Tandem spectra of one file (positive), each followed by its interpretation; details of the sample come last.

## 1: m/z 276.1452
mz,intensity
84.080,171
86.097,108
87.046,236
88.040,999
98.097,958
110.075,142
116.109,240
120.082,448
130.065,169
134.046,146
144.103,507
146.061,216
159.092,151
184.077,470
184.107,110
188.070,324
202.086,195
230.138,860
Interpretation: Mass differences fit C5H8O4 to 144.103. Candidate ion formulas, none certain: C12H22NO6+ (80% of fragment height). Top candidate: [M+H]+ of C12H21NO6. Assuming C12H22NO6+: assigned ions: 230.138 C11H20NO4+, 188.070 C11H10NO2+, 146.061 C9H8NO+, 144.103 C7H14NO2+, 134.046 C4H8NO4+, 130.065 C9H8N+, 120.082 C8H10N+, 116.109 C6H14NO+, 98.097 C6H12N+, 88.040 C3H6NO2+, 87.046 C4H7O2+, 86.097 C5H12N+, 84.080 C5H10N+. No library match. Eluted at 2.4 min.

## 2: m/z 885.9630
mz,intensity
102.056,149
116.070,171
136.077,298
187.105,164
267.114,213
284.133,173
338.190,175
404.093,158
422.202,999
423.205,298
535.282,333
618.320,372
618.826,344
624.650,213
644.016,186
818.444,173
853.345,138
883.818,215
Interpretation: Small ions: 136.077 C8H10NO+, 116.070 C5H10NO2+, 102.056 C4H8NO2+. Possible markers: 136.077 (tyrosine immonium). Formula: undetermined. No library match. Eluted at 2.7 min.

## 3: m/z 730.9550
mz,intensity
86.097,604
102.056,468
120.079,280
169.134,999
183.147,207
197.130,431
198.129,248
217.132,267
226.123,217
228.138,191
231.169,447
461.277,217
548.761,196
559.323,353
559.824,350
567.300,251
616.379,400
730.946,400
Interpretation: Small ions: 102.056 C4H8NO2+, 86.097 C5H12N+. Possible markers: 86.097 (leucine or isoleucine immonium). Formula: undetermined. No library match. Eluted at 3.3 min.

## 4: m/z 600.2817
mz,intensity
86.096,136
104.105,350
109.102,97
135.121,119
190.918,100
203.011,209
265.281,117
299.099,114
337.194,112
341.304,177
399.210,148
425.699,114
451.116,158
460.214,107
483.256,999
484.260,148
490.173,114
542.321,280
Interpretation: Small ions: 109.102 C8H13+, 86.096 C5H12N+. Formula: undetermined. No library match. Eluted at 6.1 min.

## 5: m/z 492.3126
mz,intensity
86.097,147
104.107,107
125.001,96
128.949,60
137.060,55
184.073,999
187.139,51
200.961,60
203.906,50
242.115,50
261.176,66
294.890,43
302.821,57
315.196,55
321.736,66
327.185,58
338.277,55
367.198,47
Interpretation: Ion C24H47NO7P+, likely [M+H]+ of C24H46NO7P; structure open. Class: Glycerophospholipids. This scan alone may not settle the call. Estimated probability 0.71. Eluted at 6.1 min.
Peaks:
  315.196 = C13H32O6P+ (C11H15NO lost)
  242.115 = C8H21NO5P+
  184.073 = C5H15NO4P+
  137.060 = C8H9O2+
  125.001 = C2H6O4P+
  104.107 = C5H14NO+
  86.097 = C5H12N+

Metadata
Acquired on: maXis
Time: 72 h anaerobic incubation
Run type: medium control
Method: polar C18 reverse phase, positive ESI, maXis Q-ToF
Extract: methanol
Project: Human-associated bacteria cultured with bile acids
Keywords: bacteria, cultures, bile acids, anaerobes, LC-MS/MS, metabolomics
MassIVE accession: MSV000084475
